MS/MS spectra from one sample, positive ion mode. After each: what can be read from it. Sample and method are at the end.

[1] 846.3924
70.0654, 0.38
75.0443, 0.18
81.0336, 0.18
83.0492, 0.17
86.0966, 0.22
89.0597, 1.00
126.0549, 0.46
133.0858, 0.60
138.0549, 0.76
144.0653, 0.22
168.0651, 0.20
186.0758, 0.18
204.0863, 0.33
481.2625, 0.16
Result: By mass alone: 144.0653 C6H10NO3+, 138.0549 C7H8NO2+, 126.0549 C6H8NO2+, 89.0597 C4H9O2+, 86.0966 C5H12N+, 83.0492 C5H7O+, 81.0336 C5H5O+, 75.0443 C3H7O2+, 70.0654 C4H8N+. Possible markers: 89.0597 (polyethylene glycol unit), 86.0966 (leucine or isoleucine immonium), 70.0654 (proline immonium). No formula scored well. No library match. Retention 158 s.

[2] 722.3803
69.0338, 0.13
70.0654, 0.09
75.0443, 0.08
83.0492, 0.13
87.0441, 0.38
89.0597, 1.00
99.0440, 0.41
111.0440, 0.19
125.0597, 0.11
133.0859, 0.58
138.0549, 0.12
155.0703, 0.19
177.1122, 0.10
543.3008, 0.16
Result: Formula candidates: C30H60NO18+, score 0.52. Assuming C30H60NO18+: assigned ions: 543.3008 C24H47O13+, 177.1122 C8H17O4+, 155.0703 C8H11O3+, 125.0597 C7H9O2+, 111.0440 C6H7O2+, 99.0440 C5H7O2+, 89.0597 C4H9O2+, 87.0441 C4H7O2+, 83.0492 C5H7O+, 75.0443 C3H7O2+, 69.0338 C4H5O+. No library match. Retention 159 s.

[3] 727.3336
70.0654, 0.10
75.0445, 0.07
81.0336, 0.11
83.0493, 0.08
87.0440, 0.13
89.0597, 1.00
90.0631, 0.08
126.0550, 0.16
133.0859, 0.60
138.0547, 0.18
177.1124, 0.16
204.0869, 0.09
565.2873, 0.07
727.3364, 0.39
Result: By mass alone: 126.0550 C6H8NO2+, 89.0597 C4H9O2+, 87.0440 C4H7O2+, 83.0493 C5H7O+, 81.0336 C5H5O+, 75.0445 C3H7O2+, 70.0654 C4H8N+. Possible markers: 89.0597 (polyethylene glycol unit). Formula candidates: C27H55N2O20+, score 0.13. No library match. Retention 159 s.

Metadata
Species: Homo sapiens
Mass spectrometer: Q Exactive
Study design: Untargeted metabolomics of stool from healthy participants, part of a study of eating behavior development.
Material: stool
Extract: ethanol-water (9:1)
Method: C18 RP-UHPLC, Q Exactive, positive mode
Clinical group: healthy
Title: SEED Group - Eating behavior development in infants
